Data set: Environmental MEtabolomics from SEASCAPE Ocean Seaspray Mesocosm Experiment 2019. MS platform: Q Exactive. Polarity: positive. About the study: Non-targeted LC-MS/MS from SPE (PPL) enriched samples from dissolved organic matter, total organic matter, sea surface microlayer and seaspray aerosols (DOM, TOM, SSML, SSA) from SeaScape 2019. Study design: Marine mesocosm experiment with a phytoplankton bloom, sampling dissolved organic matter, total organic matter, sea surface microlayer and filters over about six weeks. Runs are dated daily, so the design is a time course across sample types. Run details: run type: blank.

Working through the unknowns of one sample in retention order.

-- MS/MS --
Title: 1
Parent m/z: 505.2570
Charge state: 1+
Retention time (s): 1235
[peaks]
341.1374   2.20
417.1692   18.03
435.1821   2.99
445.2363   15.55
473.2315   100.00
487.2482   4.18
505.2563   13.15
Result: Best ion formula, uncertain: C31H37O6+. Confidence 0.68.
Assigned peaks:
  m/z 505.2563 C31H37O6+ (precursor)
  m/z 487.2482 C31H35O5+
  m/z 473.2315 C30H33O5+
  m/z 445.2363 C29H33O4+
  m/z 417.1692 C26H25O5+

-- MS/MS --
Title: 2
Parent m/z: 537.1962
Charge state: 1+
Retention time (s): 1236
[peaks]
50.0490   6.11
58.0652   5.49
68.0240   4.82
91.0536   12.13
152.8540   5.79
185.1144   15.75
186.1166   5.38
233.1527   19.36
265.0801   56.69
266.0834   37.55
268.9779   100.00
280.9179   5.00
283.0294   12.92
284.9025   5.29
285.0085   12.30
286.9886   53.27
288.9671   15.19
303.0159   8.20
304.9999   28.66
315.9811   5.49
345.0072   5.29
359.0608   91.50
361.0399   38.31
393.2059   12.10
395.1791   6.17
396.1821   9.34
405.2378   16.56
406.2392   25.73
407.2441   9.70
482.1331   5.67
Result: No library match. No formula scored well. Fragments with one fitting formula: 91.0536 C7H7+, 58.0652 C3H8N+.

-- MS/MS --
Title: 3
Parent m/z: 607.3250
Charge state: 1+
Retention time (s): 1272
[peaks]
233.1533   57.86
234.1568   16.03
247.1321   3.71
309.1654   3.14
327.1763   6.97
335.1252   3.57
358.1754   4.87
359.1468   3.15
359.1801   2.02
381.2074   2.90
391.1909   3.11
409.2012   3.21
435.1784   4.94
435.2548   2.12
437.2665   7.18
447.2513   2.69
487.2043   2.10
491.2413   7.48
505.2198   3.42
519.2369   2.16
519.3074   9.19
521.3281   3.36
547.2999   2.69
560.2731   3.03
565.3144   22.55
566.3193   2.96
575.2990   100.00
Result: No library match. No formula scored well. Mass differences fit CH4O to 575.2990, C2H2O to 565.3144.
